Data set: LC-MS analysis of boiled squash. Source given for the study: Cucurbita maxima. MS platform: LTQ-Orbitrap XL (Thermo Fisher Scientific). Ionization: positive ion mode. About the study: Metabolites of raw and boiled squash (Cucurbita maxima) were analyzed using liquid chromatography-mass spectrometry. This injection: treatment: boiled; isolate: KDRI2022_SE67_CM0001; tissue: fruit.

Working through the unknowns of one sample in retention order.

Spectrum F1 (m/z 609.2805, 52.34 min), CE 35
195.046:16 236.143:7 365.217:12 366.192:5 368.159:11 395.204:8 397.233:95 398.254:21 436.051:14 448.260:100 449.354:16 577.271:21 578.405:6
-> [M+H]+ of C33H40N2O9; best candidate, uncertain: Reserpine, COC(=O)C1C2CC3c4[nH]c5cc(OC)ccc5c4CCN3CC2CC(OC(=O)c2cc(OC)c(OC)c(OC)c2)C1OC. A better scan would help confirm this.
Candidates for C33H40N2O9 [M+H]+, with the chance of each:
  0.51 Reserpine, COC(=O)C1C2CC3c4[nH]c5cc(OC)ccc5c4CCN3CC2CC(OC(=O)c2cc(OC)c(OC)c(OC)c2)C1OC
  0.12 Methoserpidine, COC(=O)C1C2CC3c4[nH]c5ccc(OC)cc5c4CCN3CC2CC(OC(=O)c2cc(OC)c(OC)c(OC)c2)C1OC
  0.37 none of these

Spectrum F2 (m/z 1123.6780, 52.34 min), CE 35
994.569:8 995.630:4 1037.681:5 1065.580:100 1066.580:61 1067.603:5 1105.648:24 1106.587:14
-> Ion formula probably C60H92N8NaO11+. A better scan would help confirm this. Much of the strong signal is not assigned to this ion.

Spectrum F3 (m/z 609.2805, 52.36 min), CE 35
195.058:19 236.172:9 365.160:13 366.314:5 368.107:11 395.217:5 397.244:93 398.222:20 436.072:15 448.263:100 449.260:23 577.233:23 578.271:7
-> [M+H]+ of C33H40N2O9; best candidate, uncertain: Reserpine, COC(=O)C1C2CC3c4[nH]c5cc(OC)ccc5c4CCN3CC2CC(OC(=O)c2cc(OC)c(OC)c(OC)c2)C1OC. A better scan would help confirm this.
Candidates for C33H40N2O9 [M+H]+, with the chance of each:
  0.57 Reserpine, COC(=O)C1C2CC3c4[nH]c5cc(OC)ccc5c4CCN3CC2CC(OC(=O)c2cc(OC)c(OC)c(OC)c2)C1OC
  0.08 Methoserpidine, COC(=O)C1C2CC3c4[nH]c5ccc(OC)cc5c4CCN3CC2CC(OC(=O)c2cc(OC)c(OC)c(OC)c2)C1OC
  0.35 none of these

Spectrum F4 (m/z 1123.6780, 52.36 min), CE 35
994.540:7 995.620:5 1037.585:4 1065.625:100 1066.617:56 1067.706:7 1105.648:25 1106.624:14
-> Tentatively Aureobasidin A, CCC(C)C1NC(=O)C2CCCN2C(=O)C(Cc2ccccc2)N(C)C(=O)C(Cc2ccccc2)NC(=O)C(C(C)C)N(C)C(=O)C(C(C)CC)OC(=O)C(C(C)(C)O)N(C)C(=O)C(CC(C)C)NC(=O)C(C(C)C)N(C)C1=O or a related isomer (C60H92N8O11, [M+Na]+).

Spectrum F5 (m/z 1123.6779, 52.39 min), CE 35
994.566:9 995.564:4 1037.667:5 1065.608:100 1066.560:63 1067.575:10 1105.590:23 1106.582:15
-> Ion formula probably C60H92N8NaO11+. A better scan would help confirm this. Much of the strong signal is not assigned to this ion.

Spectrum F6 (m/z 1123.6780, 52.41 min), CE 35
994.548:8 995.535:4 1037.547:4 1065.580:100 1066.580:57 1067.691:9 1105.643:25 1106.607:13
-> Ion formula probably C60H92N8NaO11+. A better scan would help confirm this. Much of the strong signal is not assigned to this ion.

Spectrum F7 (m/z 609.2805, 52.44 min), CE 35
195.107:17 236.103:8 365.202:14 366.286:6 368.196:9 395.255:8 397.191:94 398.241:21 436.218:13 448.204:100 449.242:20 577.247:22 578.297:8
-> Main product ions: 449.242 C27H33N2O4+, 365.202 C26H25N2+. [M+H]+ of C33H40N2O9; best candidate, uncertain: Reserpine, COC(=O)C1C2CC3c4[nH]c5cc(OC)ccc5c4CCN3CC2CC(OC(=O)c2cc(OC)c(OC)c(OC)c2)C1OC.
Candidates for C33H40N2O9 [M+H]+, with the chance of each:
  0.56 Reserpine, COC(=O)C1C2CC3c4[nH]c5cc(OC)ccc5c4CCN3CC2CC(OC(=O)c2cc(OC)c(OC)c(OC)c2)C1OC
  0.04 Methoserpidine, COC(=O)C1C2CC3c4[nH]c5ccc(OC)cc5c4CCN3CC2CC(OC(=O)c2cc(OC)c(OC)c(OC)c2)C1OC
  0.40 none of these

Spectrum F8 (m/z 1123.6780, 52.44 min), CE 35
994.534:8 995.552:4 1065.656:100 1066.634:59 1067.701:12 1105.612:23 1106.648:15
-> Precursor loses NH3 to 1106.648. Tentatively Aureobasidin A, CCC(C)C1NC(=O)C2CCCN2C(=O)C(Cc2ccccc2)N(C)C(=O)C(Cc2ccccc2)NC(=O)C(C(C)C)N(C)C(=O)C(C(C)CC)OC(=O)C(C(C)(C)O)N(C)C(=O)C(CC(C)C)NC(=O)C(C(C)C)N(C)C1=O or a related isomer (C60H92N8O11, [M+Na]+). A better scan would help confirm this.
Candidates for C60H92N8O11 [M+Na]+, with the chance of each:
  0.68 Aureobasidin A, CCC(C)C1NC(=O)C2CCCN2C(=O)C(Cc2ccccc2)N(C)C(=O)C(Cc2ccccc2)NC(=O)C(C(C)C)N(C)C(=O)C(C(C)CC)OC(=O)C(C(C)(C)O)N(C)C(=O)C(CC(C)C)NC(=O)C(C(C)C)N(C)C1=O
  0.32 none of these

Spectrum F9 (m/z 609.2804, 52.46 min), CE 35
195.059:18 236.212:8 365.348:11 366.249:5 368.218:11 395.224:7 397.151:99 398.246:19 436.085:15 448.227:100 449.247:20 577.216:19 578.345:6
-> [M+H]+ of C33H40N2O9; best candidate, uncertain: Reserpine, COC(=O)C1C2CC3c4[nH]c5cc(OC)ccc5c4CCN3CC2CC(OC(=O)c2cc(OC)c(OC)c(OC)c2)C1OC. A better scan would help confirm this.
Candidates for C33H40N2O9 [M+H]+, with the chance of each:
  0.57 Reserpine, COC(=O)C1C2CC3c4[nH]c5cc(OC)ccc5c4CCN3CC2CC(OC(=O)c2cc(OC)c(OC)c(OC)c2)C1OC
  0.08 Methoserpidine, COC(=O)C1C2CC3c4[nH]c5ccc(OC)cc5c4CCN3CC2CC(OC(=O)c2cc(OC)c(OC)c(OC)c2)C1OC
  0.35 none of these

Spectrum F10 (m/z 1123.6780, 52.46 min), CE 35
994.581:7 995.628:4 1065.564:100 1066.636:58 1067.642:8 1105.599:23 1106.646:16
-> Precursor loses NH3 to 1106.646. Ion formula probably C60H92N8NaO11+. A better scan would help confirm this. Much of the strong signal is not assigned to this ion.

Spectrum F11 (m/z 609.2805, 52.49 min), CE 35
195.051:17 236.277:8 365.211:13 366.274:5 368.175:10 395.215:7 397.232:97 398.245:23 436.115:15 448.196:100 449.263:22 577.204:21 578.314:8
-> [M+H]+ of C33H40N2O9; best candidate, uncertain: Reserpine, COC(=O)C1C2CC3c4[nH]c5cc(OC)ccc5c4CCN3CC2CC(OC(=O)c2cc(OC)c(OC)c(OC)c2)C1OC. A better scan would help confirm this.
Candidates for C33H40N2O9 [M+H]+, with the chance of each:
  0.50 Reserpine, COC(=O)C1C2CC3c4[nH]c5cc(OC)ccc5c4CCN3CC2CC(OC(=O)c2cc(OC)c(OC)c(OC)c2)C1OC
  0.12 Methoserpidine, COC(=O)C1C2CC3c4[nH]c5ccc(OC)cc5c4CCN3CC2CC(OC(=O)c2cc(OC)c(OC)c(OC)c2)C1OC
  0.38 none of these

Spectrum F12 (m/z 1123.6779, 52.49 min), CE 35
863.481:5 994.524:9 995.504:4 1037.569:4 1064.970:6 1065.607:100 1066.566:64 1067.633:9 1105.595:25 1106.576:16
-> Ion formula probably C60H92N8NaO11+. A better scan would help confirm this. Much of the strong signal is not assigned to this ion.

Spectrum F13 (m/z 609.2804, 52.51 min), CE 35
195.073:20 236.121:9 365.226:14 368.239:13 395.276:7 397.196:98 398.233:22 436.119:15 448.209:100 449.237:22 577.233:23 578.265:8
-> [M+H]+ of C33H40N2O9; best candidate, uncertain: Reserpine, COC(=O)C1C2CC3c4[nH]c5cc(OC)ccc5c4CCN3CC2CC(OC(=O)c2cc(OC)c(OC)c(OC)c2)C1OC. A better scan would help confirm this.
Candidates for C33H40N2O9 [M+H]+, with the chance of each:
  0.57 Reserpine, COC(=O)C1C2CC3c4[nH]c5cc(OC)ccc5c4CCN3CC2CC(OC(=O)c2cc(OC)c(OC)c(OC)c2)C1OC
  0.13 Methoserpidine, COC(=O)C1C2CC3c4[nH]c5ccc(OC)cc5c4CCN3CC2CC(OC(=O)c2cc(OC)c(OC)c(OC)c2)C1OC
  0.30 none of these

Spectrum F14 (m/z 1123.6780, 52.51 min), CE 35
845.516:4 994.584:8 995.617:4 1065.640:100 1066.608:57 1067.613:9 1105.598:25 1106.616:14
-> Ion formula probably C60H92N8NaO11+.

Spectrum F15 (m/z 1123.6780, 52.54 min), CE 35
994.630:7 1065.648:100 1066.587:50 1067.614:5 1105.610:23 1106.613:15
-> Ion formula probably C60H92N8NaO11+. A better scan would help confirm this.
